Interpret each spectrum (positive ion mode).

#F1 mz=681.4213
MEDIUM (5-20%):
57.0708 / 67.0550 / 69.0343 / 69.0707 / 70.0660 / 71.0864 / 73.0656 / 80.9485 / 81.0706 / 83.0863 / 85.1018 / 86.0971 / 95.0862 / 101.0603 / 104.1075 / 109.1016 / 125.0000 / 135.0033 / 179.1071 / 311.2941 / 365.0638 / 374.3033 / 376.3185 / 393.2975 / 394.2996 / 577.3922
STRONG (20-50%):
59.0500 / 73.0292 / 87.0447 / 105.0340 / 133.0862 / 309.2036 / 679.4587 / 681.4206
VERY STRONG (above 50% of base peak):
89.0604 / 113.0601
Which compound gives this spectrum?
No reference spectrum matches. Formula: undetermined. Fragments with one fitting formula: 133.0862 C6H13O3+, 113.0601 C6H9O2+, 109.1016 C8H13+, 104.1075 C5H14NO+, 101.0603 C5H9O2+, 95.0862 C7H11+, 89.0604 C4H9O2+, 87.0447 C4H7O2+, 86.0971 C5H12N+, 85.1018 C6H13+, 83.0863 C6H11+, 81.0706 C6H9+, 73.0656 C4H9O+, 73.0292 C3H5O2+, 71.0864 C5H11+, 70.0660 C4H8N+, 69.0707 C5H9+, 69.0343 C4H5O+, 67.0550 C5H7+, 59.0500 C3H7O+. Often a marker: 133.0862 (polyethylene glycol unit), 89.0604 (polyethylene glycol unit); isomers are possible. Eluted at 1538 s.

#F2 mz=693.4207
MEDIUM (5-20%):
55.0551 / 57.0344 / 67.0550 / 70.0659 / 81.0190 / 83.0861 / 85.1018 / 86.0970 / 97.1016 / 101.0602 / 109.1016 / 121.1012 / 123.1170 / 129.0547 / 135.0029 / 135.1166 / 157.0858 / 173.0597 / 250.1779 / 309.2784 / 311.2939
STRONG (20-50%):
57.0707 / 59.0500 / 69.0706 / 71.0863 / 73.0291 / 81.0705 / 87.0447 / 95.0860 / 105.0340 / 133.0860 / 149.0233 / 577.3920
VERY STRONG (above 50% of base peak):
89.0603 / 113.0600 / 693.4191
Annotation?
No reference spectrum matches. Formula: undetermined. Fragments with one fitting formula: 123.1170 C9H15+, 121.1012 C9H13+, 113.0600 C6H9O2+, 109.1016 C8H13+, 101.0602 C5H9O2+, 97.1016 C7H13+, 95.0860 C7H11+, 89.0603 C4H9O2+, 87.0447 C4H7O2+, 86.0970 C5H12N+, 85.1018 C6H13+, 83.0861 C6H11+, 81.0705 C6H9+, 73.0291 C3H5O2+, 71.0863 C5H11+, 70.0659 C4H8N+, 69.0706 C5H9+, 67.0550 C5H7+, 59.0500 C3H7O+, 57.0707 C4H9+. Often a marker: 89.0603 (polyethylene glycol unit); isomers are possible. Eluted at 1536 s.

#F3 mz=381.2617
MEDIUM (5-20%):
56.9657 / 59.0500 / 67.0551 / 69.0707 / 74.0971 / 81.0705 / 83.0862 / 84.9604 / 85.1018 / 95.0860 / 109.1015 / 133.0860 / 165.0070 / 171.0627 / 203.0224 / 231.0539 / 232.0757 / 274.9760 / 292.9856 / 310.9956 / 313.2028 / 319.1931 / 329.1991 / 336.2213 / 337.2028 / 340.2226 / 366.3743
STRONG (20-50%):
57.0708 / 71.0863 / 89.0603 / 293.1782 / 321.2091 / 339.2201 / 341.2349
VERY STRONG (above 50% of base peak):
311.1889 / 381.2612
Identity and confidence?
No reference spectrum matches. Formula: undetermined. Fragments with one fitting formula: 109.1015 C8H13+, 95.0860 C7H11+, 89.0603 C4H9O2+, 85.1018 C6H13+, 83.0862 C6H11+, 81.0705 C6H9+, 74.0971 C4H12N+, 71.0863 C5H11+, 69.0707 C5H9+, 67.0551 C5H7+, 59.0500 C3H7O+. Often a marker: 89.0603 (polyethylene glycol unit); isomers are possible. Eluted at 1538 s.

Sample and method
Source: Theonella swinhoei
Mass spectrometer: Q Exactive
Preparation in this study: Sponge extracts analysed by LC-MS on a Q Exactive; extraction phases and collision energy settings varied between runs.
Study: Theonella swinhoei (white chemotype)
Accession: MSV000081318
